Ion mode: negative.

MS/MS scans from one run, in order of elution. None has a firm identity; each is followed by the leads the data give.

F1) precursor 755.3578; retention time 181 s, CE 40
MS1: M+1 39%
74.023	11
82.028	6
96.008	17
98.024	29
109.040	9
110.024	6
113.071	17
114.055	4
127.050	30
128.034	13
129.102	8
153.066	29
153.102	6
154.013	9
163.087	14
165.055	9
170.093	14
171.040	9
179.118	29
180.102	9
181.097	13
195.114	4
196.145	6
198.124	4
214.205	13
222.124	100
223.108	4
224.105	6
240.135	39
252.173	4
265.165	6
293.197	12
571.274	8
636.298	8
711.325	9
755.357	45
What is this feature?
Low-mass fragments fit 154.013 C6H4NO4-, 128.034 C5H6NO3-, 113.071 C5H9N2O-, 110.024 C5H4NO2-, 96.008 C4H2NO2-, 74.023 C2H4NO2-.

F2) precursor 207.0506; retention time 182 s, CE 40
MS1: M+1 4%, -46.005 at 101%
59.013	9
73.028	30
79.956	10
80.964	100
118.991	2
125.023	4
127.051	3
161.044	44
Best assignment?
Composition C7H11O7-; not identified further.

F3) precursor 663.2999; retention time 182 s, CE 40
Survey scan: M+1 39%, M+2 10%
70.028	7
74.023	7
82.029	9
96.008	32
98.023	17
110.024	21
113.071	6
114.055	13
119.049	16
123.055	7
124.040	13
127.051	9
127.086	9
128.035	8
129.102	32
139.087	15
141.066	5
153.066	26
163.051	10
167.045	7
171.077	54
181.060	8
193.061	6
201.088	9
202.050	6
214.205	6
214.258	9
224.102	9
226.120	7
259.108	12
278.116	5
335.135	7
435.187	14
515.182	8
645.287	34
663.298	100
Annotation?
Losses from the precursor: H2O to 645.287. Low-mass fragments fit 128.035 C5H6NO3-, 114.055 C5H8NO2-, 113.071 C5H9N2O-, 110.024 C5H4NO2-, 74.023 C2H4NO2-, 70.028 C3H4NO-. Candidate ion formulas, none certain: C29H47N2O15- (96% of fragment height).

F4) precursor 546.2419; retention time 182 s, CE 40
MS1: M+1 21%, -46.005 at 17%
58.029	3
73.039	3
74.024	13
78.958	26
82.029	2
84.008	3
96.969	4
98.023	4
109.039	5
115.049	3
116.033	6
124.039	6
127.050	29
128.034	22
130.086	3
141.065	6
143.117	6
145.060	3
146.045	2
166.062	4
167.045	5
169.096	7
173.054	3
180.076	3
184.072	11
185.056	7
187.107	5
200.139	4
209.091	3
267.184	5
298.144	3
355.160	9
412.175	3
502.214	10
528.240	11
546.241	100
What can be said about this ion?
Low-mass fragments fit 173.054 C6H9N2O4-, 145.060 C5H9N2O3-, 128.034 C5H6NO3-, 116.033 C4H6NO3-, 115.049 C4H7N2O2-, 84.008 C3H2NO2-, 82.029 C4H4NO-, 74.024 C2H4NO2-, 73.039 C2H5N2O-, 58.029 C2H4NO-. Possible markers: 74.024 (glycinate).

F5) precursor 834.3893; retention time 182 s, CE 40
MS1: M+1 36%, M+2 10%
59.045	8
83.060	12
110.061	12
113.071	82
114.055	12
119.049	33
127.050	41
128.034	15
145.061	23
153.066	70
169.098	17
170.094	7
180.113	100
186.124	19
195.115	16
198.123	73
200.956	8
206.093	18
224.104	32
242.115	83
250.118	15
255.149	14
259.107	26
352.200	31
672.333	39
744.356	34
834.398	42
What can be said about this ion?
Losses from the precursor: C6H10O5 to 672.333. Low-mass fragments fit 114.055 C5H8NO2-, 113.071 C5H9N2O-, 110.061 C6H8NO-, 83.060 C4H7N2-.

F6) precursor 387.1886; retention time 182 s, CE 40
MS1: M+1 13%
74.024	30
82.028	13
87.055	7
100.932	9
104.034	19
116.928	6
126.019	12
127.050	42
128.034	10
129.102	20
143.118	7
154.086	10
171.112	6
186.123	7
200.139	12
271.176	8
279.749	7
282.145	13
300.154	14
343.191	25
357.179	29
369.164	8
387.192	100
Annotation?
Low-mass fragments fit 128.034 C5H6NO3-, 126.019 C5H4NO3-, 104.034 C3H6NO3-, 87.055 C3H7N2O-, 74.024 C2H4NO2-. Possible markers: 74.024 (glycinate).

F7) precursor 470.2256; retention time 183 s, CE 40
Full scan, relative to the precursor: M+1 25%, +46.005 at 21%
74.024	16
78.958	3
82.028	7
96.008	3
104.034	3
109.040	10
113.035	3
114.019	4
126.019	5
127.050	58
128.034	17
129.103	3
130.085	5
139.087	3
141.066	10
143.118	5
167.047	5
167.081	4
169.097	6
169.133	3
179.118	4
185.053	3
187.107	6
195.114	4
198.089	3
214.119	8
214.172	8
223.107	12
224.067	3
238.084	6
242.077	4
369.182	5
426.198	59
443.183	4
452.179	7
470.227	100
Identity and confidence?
Low-mass fragments fit 129.103 C6H13N2O-, 128.034 C5H6NO3-, 126.019 C5H4NO3-, 114.019 C4H4NO3-, 104.034 C3H6NO3-, 96.008 C4H2NO2-, 74.024 C2H4NO2-. Possible markers: 74.024 (glycinate). Candidate ion formulas, none certain: C20H32N5O8- (96% of fragment height).

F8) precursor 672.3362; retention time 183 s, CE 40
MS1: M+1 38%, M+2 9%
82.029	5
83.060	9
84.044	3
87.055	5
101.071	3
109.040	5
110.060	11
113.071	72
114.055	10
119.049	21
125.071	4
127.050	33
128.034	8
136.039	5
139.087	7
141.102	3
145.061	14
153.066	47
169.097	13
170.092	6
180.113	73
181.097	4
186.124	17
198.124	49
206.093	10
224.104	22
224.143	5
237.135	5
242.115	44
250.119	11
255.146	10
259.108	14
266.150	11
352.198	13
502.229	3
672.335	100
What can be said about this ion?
Low-mass fragments fit 128.034 C5H6NO3-, 114.055 C5H8NO2-, 113.071 C5H9N2O-, 87.055 C3H7N2O-, 82.029 C4H4NO-.

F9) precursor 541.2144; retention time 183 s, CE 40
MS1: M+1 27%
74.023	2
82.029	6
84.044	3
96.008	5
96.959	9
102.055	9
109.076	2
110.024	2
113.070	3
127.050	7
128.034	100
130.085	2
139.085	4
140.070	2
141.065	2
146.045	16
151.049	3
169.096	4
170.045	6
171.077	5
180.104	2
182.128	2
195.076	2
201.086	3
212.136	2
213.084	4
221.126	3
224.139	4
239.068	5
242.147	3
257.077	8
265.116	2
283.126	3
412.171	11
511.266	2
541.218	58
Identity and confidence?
Losses from the precursor: C5H7NO3 to 412.171. Low-mass fragments fit 128.034 C5H6NO3-, 102.055 C4H8NO2-, 82.029 C4H4NO-. Candidate ion formulas, none certain: C23H33N4O11- (91% of fragment height).

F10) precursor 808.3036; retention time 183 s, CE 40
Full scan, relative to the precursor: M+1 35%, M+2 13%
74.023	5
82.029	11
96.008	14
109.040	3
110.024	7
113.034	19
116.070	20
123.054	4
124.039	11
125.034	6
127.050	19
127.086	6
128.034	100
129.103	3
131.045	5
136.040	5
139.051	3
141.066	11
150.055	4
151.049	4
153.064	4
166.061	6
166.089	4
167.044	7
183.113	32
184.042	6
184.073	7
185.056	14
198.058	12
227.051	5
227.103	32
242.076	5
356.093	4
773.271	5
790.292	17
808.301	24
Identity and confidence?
Losses from the precursor: H2O to 790.292. Low-mass fragments fit 128.034 C5H6NO3-, 116.070 C5H10NO2-, 113.034 C4H5N2O2-, 110.024 C5H4NO2-, 96.008 C4H2NO2-, 82.029 C4H4NO-.

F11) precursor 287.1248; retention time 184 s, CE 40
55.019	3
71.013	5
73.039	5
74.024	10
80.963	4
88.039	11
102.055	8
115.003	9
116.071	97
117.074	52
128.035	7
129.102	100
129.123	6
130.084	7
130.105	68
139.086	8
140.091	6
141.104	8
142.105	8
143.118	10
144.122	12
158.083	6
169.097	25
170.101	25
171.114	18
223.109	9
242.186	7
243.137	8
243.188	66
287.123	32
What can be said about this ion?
Composition C12H19N2O6-; not identified further. Class: Carboxylic acids and derivatives. A better scan would help confirm this. The spectrum may be mixed.
Peaks:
- 71.013: C3H3O2-
- 73.039: C2H5N2O-
- 74.024: C2H4NO2-
- 88.039: C3H6NO2-
- 102.055: C4H8NO2-
- 115.003: C4H3O4-
- 116.071: C5H10NO2-
- 128.035: C5H6NO3-
- 129.102: C6H13N2O-
- 139.086: C7H11N2O-
- 143.118: C7H15N2O-
- 169.097: C8H13N2O2-
- 171.114: C8H15N2O2-
- 287.123: precursor

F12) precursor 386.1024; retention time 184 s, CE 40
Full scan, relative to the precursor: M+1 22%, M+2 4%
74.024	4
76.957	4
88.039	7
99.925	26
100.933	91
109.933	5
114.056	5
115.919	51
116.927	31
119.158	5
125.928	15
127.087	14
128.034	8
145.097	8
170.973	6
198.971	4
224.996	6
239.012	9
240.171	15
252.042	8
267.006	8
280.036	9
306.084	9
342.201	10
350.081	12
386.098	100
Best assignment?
Losses from the precursor: 2 H2O to 350.081. Low-mass fragments fit 128.034 C5H6NO3-, 114.056 C5H8NO2-, 88.039 C3H6NO2-.

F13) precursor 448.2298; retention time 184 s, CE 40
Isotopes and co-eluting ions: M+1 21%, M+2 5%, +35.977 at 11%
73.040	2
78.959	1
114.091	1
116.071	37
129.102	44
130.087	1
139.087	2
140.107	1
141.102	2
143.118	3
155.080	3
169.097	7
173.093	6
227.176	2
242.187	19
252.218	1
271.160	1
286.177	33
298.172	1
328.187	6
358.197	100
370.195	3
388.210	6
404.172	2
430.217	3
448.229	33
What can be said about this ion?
Losses from the precursor: C6H10O5 to 286.177. Candidate ion formulas, none certain: C19H34N3O9- (96% of fragment height). The first would be C19H35N3O9 as [M-H]-. Assuming C19H34N3O9-: fragment formulas: 358.197 C16H28N3O6-, 328.187 C15H26N3O5-, 173.093 C7H13N2O3-, 169.097 C8H13N2O2-, 129.102 C6H13N2O-, 116.071 C5H10NO2-.

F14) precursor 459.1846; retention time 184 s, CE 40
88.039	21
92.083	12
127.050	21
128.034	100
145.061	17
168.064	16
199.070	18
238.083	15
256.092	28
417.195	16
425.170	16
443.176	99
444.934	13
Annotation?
Low-mass fragments fit 128.034 C5H6NO3-, 88.039 C3H6NO2-.

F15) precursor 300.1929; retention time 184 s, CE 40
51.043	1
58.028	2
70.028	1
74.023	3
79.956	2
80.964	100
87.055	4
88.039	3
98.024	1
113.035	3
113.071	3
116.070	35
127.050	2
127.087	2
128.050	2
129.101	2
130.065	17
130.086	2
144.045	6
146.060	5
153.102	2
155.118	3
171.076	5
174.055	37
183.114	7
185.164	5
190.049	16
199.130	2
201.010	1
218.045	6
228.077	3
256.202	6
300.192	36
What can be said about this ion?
Ion formula probably C14H26N3O4-. This spectrum alone may not be enough to confirm it. Some main peaks are unassigned, so the spectrum may be mixed. The spectrum may be mixed.
